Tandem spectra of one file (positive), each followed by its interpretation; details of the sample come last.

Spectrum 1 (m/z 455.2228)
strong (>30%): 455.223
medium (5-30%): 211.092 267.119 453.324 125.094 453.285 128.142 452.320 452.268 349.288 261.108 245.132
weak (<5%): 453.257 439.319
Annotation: Composition C21H36NaO9+; not identified further. This ion alone may not settle the call. Retention 278 s.

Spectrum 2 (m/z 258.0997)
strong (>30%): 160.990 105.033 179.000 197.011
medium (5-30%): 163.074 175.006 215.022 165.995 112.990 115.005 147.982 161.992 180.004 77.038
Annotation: Reads as metal adduct ion. Retention 269 s.

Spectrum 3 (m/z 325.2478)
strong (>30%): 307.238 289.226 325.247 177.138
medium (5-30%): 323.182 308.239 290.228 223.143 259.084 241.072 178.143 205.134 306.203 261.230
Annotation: C18H33N2O3+; most likely C18H32N2O3 as [M+H]+. No structure assigned. This scan alone may not settle the call. Retention 238 s.
Peak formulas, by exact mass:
325.247 precursor
307.238 C18H31N2O2+ loss of H2O
289.226 C18H29N2O+ loss of 2 H2O
223.143 C12H19N2O2+
177.138 C11H17N2+

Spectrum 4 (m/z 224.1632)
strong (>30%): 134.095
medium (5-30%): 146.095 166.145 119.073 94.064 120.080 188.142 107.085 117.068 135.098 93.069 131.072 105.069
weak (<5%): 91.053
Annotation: C13H22NO2+; most likely C13H21NO2 as [M+H]+. No structure assigned. Retention 271 s.
Peak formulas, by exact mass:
188.142 C13H18N+ loss of 2 H2O
146.095 C10H12N+ loss of C3H10O2
134.095 C9H12N+ loss of C4H10O2
120.080 C8H10N+
117.068 C9H9+
107.085 C8H11+
105.069 C8H9+
94.064 C6H8N+
93.069 C7H9+
91.053 C7H7+

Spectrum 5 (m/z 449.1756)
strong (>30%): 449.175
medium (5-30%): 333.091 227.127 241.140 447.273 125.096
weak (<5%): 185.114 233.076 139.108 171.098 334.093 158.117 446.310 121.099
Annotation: Ion formula probably C21H30NaO9+. This scan alone may not settle the call. Retention 294 s.
Peak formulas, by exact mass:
449.175 precursor
333.091 C15H18NaO7+
241.140 C11H22NaO4+
233.076 C11H14NaO4+
185.114 C8H18NaO3+
171.098 C7H16NaO3+
139.108 C7H16NaO+
125.096 C8H13O+

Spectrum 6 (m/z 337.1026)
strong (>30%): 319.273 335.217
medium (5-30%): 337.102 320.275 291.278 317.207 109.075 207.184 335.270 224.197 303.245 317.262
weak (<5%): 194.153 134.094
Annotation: Ion formula probably C18H18NaO5+. This ion alone may not settle the call. Retention 304 s.

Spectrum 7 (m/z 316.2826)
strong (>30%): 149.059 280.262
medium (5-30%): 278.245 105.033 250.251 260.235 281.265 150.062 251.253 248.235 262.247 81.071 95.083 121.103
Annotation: Ion formula probably C18H38NO3+. Retention 311 s.

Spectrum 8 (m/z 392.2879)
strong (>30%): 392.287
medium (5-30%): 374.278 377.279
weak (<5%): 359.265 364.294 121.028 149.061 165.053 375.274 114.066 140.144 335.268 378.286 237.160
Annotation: Composition C22H38N3O3+; not identified further. This scan alone may not settle the call. Retention 298 s.
Chance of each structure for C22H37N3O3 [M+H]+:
7% CCCCCC1N=C2NC(CCCCCCCO)CC3CCC(=C1C(=O)O)N23 (in silico)
93% something else
Peak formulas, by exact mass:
392.287 precursor
374.278 C22H36N3O2+ loss of H2O
364.294 C21H38N3O2+ loss of CO
335.268 C20H35N2O2+ loss of C2H3NO
237.160 C13H21N2O2+
149.061 C9H9O2+
140.144 C9H18N+
121.028 C7H5O2+
114.066 C4H8N3O+

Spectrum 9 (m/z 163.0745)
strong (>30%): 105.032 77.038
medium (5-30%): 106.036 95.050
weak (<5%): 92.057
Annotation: Ion formula probably C10H11O2+. This scan alone may not settle the call. Retention 262 s.
Chance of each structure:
19% Benzoylacetone, CC(=O)CC(=O)c1ccccc1 as [M+H]+
3% 2-hydroxypropyl benzoate, CC(O)COC(=O)c1ccccc1 as [M+H-H2O]+
78% something else
Peak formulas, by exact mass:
105.032 C7H5O+ loss of C3H6O
95.050 C6H7O+ loss of C4H4O
77.038 C6H5+ loss of C4H6O2

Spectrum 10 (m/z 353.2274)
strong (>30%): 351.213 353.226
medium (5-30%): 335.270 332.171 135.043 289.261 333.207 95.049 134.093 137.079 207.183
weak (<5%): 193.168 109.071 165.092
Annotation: Ion formula probably C18H34NaO5+. This scan alone may not settle the call. Retention 295 s.

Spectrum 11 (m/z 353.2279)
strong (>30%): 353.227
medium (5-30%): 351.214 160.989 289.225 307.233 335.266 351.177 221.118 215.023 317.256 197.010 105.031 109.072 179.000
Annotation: Ion formula probably C18H34NaO5+. This scan alone may not settle the call. Retention 274 s.

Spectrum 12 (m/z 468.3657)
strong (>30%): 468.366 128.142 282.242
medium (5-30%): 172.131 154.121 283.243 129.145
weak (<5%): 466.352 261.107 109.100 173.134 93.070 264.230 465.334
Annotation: Ion formula probably C27H50NO5+. Retention 295 s.
Peak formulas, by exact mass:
468.366 precursor
282.242 C17H32NO2+
264.230 C17H30NO+
172.131 C9H18NO2+
154.121 C9H16NO+
128.142 C8H18N+
109.100 C8H13+
93.070 C7H9+

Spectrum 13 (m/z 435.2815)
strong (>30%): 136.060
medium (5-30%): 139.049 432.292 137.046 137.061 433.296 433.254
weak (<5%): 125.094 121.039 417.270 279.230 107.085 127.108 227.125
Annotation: Ion formula probably C24H39N2O5+. This scan alone may not settle the call. Retention 308 s.
Peak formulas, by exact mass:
139.049 C6H7N2O2+
137.046 C4H9O5+
136.060 C4H10NO4+

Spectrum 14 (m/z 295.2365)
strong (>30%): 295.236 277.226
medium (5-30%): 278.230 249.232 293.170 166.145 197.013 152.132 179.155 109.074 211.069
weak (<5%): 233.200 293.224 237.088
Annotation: Precursor loses H2O to 277.226, CH2O2 to 249.232. Ranked ion formulas (unconfirmed): C17H31N2O2+ (score 0.79, explains 56%). If right, neutral C17H30N2O2, [M+H]+. If C17H31N2O2+: peaks explained: 277.226 C17H29N2O+, 249.232 C16H29N2+, 233.200 C15H25N2+, 179.155 C11H19N2+. Retention 255 s.

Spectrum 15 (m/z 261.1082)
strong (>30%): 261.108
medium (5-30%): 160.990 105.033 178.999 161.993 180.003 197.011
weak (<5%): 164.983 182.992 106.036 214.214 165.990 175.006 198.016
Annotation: Probably not a sample metabolite as such: calcium adduct ion, CaC10H23NO2S+. Retention 268 s.

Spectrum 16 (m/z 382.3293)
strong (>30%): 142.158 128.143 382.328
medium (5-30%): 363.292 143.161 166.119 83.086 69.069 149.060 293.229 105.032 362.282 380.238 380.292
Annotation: By mass alone: 142.158 C9H20N+, 128.143 C8H18N+, 83.086 C6H11+, 69.069 C5H9+. Ranked ion formulas (unconfirmed): C23H44NO3+ (score 0.28, explains 54%). Retention 300 s.

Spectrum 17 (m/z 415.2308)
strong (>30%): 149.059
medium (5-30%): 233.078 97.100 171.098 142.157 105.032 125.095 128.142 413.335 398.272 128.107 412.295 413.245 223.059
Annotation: Composition C21H35O8+; not identified further. This scan alone may not settle the call. Retention 279 s.
Peak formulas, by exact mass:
223.059 C11H11O5+
149.059 C9H9O2+
125.095 C8H13O+
105.032 C7H5O+
97.100 C7H13+

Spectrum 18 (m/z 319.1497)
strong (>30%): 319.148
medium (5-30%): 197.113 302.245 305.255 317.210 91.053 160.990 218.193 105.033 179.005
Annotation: Ion formula probably C16H24NaO5+. This scan alone may not settle the call. Retention 297 s.

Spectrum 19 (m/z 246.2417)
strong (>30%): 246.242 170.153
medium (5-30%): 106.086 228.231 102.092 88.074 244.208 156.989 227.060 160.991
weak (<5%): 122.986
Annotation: Composition C14H32NO2+; not identified further. This scan alone may not settle the call. Retention 265 s.

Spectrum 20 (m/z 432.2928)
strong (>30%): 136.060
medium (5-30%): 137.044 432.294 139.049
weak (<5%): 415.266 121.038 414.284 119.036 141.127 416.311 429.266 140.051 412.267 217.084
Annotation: Ion formula probably C23H38N5O3+. This scan alone may not settle the call. Retention 312 s.
Peak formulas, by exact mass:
432.294 precursor
415.266 C23H35N4O3+ loss of NH3
139.049 C6H7N2O2+
137.044 C5H5N4O+
136.060 C5H6N5+

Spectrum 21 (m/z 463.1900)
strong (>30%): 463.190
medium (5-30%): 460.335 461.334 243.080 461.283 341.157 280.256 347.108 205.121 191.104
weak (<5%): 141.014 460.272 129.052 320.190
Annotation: Ion formula probably C22H32NaO9+. This scan alone may not settle the call. Retention 312 s.

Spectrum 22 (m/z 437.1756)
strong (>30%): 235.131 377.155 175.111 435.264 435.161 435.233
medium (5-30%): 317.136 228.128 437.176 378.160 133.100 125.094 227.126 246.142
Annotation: C20H30NaO9+; most likely C20H30O9 as [M+Na]+. No structure assigned. Likely class: Carboxylic acids and derivatives. This scan alone may not settle the call. Retention 280 s.
Chance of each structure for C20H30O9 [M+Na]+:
10% C=C(CCOC(C)=O)CC1CC(OC(C)=O)C(OC(C)=O)C(CCOC(C)=O)O1
8% CC(=O)OC(C)CC(CC(CC1CC2CC(CC(=O)O2)O1)OC(C)=O)OC(C)=O (in silico)
5% CC(=O)OC(C)CC(CC(CC1CC(OC(C)=O)C=CO1)OC(C)=O)OC(C)=O (in silico)
3% C=CC(CC(COC(C)=O)OC(C)=O)OC(C=C)CC(COC(C)=O)OC(C)=O
74% something else
Peak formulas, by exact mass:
437.176 precursor
377.155 C18H26NaO7+ loss of C2H4O2

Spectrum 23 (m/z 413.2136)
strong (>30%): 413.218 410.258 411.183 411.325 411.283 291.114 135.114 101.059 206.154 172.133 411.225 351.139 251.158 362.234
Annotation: Ion formula probably C19H34NaO8+. This ion alone may not settle the call. Much of the strong signal is not assigned to this ion. Retention 260 s.

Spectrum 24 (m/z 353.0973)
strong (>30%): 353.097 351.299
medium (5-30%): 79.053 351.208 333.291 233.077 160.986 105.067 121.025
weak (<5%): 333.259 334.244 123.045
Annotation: Ion formula probably C18H18NaO6+. This scan alone may not settle the call. Retention 304 s.

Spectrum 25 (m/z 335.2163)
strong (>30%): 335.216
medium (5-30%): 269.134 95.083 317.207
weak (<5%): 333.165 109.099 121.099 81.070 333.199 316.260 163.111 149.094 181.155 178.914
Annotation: Ion formula probably C18H32NaO4+. This ion alone may not settle the call. Retention 314 s.
Peak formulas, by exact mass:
335.216 precursor
317.207 C18H30NaO3+ loss of H2O
181.155 C10H22NaO+
149.094 C8H14NaO+
81.070 C6H9+

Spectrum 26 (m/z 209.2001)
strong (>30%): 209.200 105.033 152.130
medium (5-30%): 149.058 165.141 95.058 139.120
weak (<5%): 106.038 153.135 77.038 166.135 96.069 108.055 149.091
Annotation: C13H25N2+; most likely C13H24N2 as [M+H]+. No structure assigned. Retention 258 s.

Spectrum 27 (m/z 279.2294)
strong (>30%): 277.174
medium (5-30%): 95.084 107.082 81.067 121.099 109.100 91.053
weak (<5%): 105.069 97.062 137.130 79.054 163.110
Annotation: Ion formula probably C18H31O2+. This scan alone may not settle the call. Much of the strong signal is not assigned to this ion. Retention 311 s.

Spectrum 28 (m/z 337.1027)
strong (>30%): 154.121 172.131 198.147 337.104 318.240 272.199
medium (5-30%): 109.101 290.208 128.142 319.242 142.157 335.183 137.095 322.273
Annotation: Composition C18H18NaO5+; not identified further. This ion alone may not settle the call. Much of the strong signal is not assigned to this ion. Retention 275 s.

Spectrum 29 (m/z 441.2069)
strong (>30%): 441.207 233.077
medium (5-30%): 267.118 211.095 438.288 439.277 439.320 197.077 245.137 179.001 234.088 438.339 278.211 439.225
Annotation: C20H34NaO9+; most likely C20H34O9 as [M+Na]+. No structure assigned. This scan alone may not settle the call. Retention 265 s.
Peak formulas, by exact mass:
441.207 precursor
267.118 C12H20NaO5+
233.077 C11H14NaO4+
197.077 C8H14NaO4+

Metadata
Organism or sample type: Homo sapiens
MS platform: maXis
Material: rectal swab
Treatment: before probiotic supplement
Method: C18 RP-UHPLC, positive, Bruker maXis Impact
Clinical group: pregnant
Data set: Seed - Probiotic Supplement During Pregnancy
